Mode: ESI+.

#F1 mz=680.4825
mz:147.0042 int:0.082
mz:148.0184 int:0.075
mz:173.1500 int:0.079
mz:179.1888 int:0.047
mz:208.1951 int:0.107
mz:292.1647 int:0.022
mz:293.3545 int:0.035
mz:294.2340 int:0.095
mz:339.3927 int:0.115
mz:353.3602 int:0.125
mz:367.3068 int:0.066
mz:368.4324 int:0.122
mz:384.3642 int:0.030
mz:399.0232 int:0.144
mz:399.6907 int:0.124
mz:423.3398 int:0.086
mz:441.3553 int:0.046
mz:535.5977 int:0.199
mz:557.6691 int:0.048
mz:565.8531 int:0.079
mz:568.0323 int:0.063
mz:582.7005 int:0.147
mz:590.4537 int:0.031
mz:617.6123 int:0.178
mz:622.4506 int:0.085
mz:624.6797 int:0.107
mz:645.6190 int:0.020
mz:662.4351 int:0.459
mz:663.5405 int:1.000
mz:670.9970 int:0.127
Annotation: Ion formula probably C42H67NO4P+. This ion alone may not settle the call. Some main peaks are unassigned, so the spectrum may be mixed. Elutes at 1287 s.

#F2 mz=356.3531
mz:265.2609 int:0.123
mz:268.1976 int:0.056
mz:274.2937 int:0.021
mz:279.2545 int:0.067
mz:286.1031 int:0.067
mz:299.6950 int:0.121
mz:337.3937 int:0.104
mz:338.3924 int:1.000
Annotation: Ion formula probably C22H46NO2+. Some main peaks are unassigned, so the spectrum may be mixed. Elutes at 1320 s.

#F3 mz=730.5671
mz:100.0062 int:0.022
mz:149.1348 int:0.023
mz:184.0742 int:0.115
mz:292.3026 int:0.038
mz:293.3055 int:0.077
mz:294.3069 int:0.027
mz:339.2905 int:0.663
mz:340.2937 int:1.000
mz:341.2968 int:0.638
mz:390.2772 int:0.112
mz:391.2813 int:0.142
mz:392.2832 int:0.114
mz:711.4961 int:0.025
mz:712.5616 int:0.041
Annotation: Ion formula probably C41H79NO7P+. What was isolated is the M+2 isotope of that ion. Elutes at 1318 s.

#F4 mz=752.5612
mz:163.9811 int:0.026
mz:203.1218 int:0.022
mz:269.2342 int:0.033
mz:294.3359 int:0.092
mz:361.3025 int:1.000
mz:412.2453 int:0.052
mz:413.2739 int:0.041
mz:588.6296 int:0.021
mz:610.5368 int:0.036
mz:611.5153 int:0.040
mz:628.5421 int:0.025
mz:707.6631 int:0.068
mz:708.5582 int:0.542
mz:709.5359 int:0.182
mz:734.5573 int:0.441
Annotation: Ion formula probably C43H79NO7P+. Elutes at 1318 s.

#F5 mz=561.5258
mz:121.0989 int:0.047
mz:135.1729 int:0.058
mz:149.1683 int:0.040
mz:163.1609 int:0.024
mz:247.2769 int:0.023
mz:265.2842 int:0.056
mz:279.3051 int:1.000 = C20H39+
mz:283.2689 int:0.034
mz:305.2924 int:0.037
mz:307.3702 int:0.064
mz:525.5167 int:0.040
mz:543.6171 int:0.428
Annotation: Likely formula C37H68O3 ([M+H]+, ion C37H69O3+). This scan alone may not settle the call. Elutes at 1315 s.

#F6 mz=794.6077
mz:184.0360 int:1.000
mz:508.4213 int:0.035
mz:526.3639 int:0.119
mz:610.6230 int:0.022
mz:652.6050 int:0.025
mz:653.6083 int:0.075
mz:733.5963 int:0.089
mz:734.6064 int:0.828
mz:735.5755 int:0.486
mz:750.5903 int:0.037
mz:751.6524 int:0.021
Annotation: Ion formula probably C46H85NO7P+. This scan alone may not settle the call. Elutes at 1299 s.

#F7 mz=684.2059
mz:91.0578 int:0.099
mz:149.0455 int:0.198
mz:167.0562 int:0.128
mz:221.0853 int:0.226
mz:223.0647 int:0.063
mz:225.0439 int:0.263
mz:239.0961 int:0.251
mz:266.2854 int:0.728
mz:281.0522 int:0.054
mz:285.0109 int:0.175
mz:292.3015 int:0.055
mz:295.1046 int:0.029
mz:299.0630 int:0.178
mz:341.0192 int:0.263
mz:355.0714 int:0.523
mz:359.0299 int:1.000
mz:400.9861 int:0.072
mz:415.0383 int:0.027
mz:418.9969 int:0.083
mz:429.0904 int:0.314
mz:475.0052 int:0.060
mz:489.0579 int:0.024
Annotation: Likely siloxane background ion. Elutes at 1312 s.

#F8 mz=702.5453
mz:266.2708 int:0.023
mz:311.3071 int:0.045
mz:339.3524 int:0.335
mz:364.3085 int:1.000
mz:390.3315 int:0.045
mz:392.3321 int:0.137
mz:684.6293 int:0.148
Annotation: Ion formula probably C39H77NO7P+. Elutes at 1318 s.

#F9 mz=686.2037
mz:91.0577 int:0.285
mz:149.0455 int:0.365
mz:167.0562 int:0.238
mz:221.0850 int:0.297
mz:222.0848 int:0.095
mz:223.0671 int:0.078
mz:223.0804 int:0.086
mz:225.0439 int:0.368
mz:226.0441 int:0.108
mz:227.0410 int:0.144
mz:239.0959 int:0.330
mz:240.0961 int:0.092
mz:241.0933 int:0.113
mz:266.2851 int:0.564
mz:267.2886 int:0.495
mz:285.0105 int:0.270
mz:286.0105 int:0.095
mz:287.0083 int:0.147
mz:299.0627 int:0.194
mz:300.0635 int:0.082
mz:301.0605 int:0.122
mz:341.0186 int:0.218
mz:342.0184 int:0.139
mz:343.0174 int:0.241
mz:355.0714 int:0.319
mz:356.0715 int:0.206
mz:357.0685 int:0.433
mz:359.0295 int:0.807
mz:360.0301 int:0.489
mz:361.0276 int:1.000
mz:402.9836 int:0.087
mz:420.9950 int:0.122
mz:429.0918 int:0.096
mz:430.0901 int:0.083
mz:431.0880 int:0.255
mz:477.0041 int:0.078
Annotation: Likely siloxane background ion. Elutes at 1314 s.

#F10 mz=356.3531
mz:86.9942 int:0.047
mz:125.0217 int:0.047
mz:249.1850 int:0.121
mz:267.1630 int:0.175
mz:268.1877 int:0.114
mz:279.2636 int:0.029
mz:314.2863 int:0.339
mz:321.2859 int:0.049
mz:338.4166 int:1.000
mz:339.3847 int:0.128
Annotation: Ion formula probably C22H46NO2+. This scan alone may not settle the call. Some main peaks are unassigned, so the spectrum may be mixed. Elutes at 1300 s.

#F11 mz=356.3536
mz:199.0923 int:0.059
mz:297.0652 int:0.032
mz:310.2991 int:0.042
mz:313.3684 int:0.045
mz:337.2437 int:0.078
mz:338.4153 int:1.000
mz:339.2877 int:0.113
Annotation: The ion is C22H46NO2+. This scan alone may not settle the call. Some main peaks are unassigned, so the spectrum may be mixed. Elutes at 1309 s.

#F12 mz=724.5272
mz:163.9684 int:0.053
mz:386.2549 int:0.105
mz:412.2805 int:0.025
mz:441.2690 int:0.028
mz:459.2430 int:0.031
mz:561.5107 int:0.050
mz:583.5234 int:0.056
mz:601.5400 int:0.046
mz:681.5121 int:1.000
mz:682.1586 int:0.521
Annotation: The ion is C39H76NNaO7P+. This scan alone may not settle the call. Elutes at 1311 s.

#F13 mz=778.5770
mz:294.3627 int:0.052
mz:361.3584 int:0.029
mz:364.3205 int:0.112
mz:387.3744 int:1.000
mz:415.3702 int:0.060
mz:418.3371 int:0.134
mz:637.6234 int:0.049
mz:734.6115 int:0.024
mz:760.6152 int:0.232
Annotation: Ion formula probably C45H81NO7P+. This scan alone may not settle the call. Elutes at 1322 s.

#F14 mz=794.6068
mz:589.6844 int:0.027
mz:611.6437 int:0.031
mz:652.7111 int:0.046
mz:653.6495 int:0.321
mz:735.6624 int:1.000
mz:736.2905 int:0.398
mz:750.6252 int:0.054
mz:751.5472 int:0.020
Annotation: The ion is C44H86NNaO7P+. This scan alone may not settle the call. Some main peaks are unassigned, so the spectrum may be mixed. Elutes at 1309 s.

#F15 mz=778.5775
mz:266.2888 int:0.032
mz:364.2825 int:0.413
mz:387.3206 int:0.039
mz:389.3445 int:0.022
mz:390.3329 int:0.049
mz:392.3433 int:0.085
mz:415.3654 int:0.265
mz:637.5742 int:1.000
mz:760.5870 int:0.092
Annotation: Ion formula probably C45H81NO7P+. Elutes at 1313 s.

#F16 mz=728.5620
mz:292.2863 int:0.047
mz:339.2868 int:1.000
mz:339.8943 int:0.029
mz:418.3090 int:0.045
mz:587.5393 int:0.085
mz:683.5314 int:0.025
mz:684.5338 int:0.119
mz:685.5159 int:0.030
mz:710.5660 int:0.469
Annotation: The ion is C41H79NO7P+. Elutes at 1313 s.

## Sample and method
Species: Homo sapiens
MS platform: LTQ Orbitrap Velos
Treatment: viral protein NSP9 plasmid
Strain: HEK293T
Material: cells
Time: 48 h
Dataset: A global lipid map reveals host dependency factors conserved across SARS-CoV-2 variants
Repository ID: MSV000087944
